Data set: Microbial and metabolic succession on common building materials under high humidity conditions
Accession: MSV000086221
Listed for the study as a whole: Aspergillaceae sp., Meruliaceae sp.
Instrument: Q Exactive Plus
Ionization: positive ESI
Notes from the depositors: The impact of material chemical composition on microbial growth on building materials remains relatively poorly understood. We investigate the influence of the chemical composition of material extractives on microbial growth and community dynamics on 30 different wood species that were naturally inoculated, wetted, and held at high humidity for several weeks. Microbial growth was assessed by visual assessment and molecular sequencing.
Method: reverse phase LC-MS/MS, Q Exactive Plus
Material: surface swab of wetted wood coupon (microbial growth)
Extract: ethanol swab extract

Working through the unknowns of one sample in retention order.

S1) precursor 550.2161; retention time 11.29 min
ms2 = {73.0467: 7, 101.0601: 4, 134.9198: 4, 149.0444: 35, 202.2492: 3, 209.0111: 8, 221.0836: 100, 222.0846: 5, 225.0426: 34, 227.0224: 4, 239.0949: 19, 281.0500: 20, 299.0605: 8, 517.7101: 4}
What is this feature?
Likely siloxane background ion. Estimated probability 0.95.

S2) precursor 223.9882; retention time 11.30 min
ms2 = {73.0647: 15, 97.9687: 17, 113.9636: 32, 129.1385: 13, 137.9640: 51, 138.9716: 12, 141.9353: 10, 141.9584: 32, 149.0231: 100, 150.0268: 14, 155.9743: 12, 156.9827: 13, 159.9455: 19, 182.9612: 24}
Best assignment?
Likely inorganic or metal-containing ion. Estimated probability 0.80.

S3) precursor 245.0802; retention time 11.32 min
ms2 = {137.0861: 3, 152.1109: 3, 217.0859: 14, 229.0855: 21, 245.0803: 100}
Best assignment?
Tentative composition C14H13O4+.

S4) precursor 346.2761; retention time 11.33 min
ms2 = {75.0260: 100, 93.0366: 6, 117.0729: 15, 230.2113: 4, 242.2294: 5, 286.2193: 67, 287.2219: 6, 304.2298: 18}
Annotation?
Neutral losses: C3H6 to 304.2298. Formula candidates: C19H40NO2S+, score 0.75. The first would be C19H39NO2S as [M+H]+. If C19H40NO2S+: fragment formulas: 304.2298 C16H34NO2S+, 286.2193 C16H32NOS+, 117.0729 C6H13S+, 93.0366 C3H9OS+, 75.0260 C3H7S+.

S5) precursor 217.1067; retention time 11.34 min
ms2 = {55.0542: (3, "C4H7+"), 69.0696: (4, "C5H9+"), 83.0489: (13, "C5H7O+"), 101.0598: (8, "C5H9O2+"), 111.0440: (43, "C6H7O2+"), 155.0699: (85, "C8H11O3+"), 173.0804: (59, "C8H13O4+"), 217.1053: (100, "C10H17O5+ (precursor)")}
Annotation?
Tentatively Lactone G (AA-DEG), O=C1CCCCC(=O)OCCOCCO1 or a related isomer (C10H16O5, [M+H]+). Estimated probability 0.67.
Candidates, with the chance of each: Lactone G (AA-DEG), O=C1CCCCC(=O)OCCOCCO1 as [M+H]+: 47%; bis(2-hydroxyethyl) hexanedioate, O=C(CCCCC(=O)OCCO)OCCO as [M+H-H2O]+: 7%; 6-[2-(2-hydroxyethoxy)ethoxy]-6-oxohexanoic acid, O=C(O)CCCCC(=O)OCCOCCO as [M+H-H2O]+: 6%; none of these: 40%

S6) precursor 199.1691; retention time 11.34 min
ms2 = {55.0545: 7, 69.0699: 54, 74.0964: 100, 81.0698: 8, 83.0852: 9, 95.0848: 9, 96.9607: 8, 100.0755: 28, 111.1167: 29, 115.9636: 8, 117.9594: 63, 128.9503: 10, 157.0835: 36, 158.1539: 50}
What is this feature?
Ion C12H23O2+, likely [M+H]+ of C12H22O2; structure open. Some main peaks are unassigned, so the spectrum may be mixed.

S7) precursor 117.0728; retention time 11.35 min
ms2 = {59.0492: 12, 70.0649: 4, 72.0807: 5, 74.0961: 4, 75.0260: (100, "C3H7S+"), 76.0253: 5, 77.0226: 5, 88.0755: 17, 89.0595: 17, 93.0364: 9}
What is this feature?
Tentative composition C6H13S+. This ion alone may not settle the call. Estimated probability 0.84.

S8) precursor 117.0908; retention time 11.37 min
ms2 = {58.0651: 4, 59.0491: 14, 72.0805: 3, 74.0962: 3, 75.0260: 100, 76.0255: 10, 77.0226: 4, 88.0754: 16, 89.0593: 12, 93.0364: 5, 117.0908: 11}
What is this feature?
Ion formula C6H13O2+; adduct and structure open. This ion alone may not settle the call. Some main peaks are unassigned, so the spectrum may be mixed.

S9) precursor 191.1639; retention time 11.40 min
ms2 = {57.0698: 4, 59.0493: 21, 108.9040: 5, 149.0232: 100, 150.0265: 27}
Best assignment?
Ion C10H23O3+, likely [M+H]+ of C10H22O3; structure open. Some main peaks are unassigned, so the spectrum may be mixed.

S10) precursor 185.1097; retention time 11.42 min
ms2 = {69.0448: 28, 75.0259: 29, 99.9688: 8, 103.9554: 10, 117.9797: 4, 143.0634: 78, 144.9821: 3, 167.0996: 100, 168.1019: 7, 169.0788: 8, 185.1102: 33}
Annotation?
Neutral losses: H2O to 167.0996, C3H6 to 143.0634. Small ions: 69.0448 C3H5N2+.

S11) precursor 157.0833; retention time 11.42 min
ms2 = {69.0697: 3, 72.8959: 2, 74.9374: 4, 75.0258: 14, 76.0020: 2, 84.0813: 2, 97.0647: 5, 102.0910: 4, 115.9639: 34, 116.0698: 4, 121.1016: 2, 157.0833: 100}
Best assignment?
Small ions: 116.0698 C5H10NO2+, 84.0813 C5H10N+.

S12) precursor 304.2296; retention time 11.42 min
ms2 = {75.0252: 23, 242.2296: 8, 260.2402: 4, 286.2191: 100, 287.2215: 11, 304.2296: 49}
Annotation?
Neutral losses: H2O to 286.2191. Formula candidates: C16H34NO2S+, score 0.21.

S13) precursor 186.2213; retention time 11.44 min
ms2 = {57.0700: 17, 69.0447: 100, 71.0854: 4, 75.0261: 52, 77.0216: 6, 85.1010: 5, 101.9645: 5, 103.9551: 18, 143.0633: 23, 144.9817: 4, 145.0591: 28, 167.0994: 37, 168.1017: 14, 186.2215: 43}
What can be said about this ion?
Ion formula C12H28N+; adduct and structure open. Possibly formed in the source. Some main peaks are unassigned, so the spectrum may be mixed.

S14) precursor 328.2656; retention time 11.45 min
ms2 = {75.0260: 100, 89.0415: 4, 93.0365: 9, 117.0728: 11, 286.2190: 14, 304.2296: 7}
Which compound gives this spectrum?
Neutral losses: C3H6 to 286.2190. Formula candidates: C19H38NOS+, score 0.39.

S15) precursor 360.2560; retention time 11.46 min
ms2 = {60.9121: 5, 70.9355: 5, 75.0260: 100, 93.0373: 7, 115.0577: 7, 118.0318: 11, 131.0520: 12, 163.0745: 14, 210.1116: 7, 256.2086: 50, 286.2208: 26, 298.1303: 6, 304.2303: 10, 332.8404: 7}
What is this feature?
Formula candidates: C19H38NO3S+, score 0.69. The first would be C19H37NO3S as [M+H]+. If C19H38NO3S+: fragment formulas: 304.2303 C16H34NO2S+, 256.2086 C15H30NS+, 163.0745 C10H11O2+, 131.0520 C6H11OS+, 118.0318 C4H8NOS+, 115.0577 C6H11S+, 93.0373 C3H9OS+, 75.0260 C3H7S+.
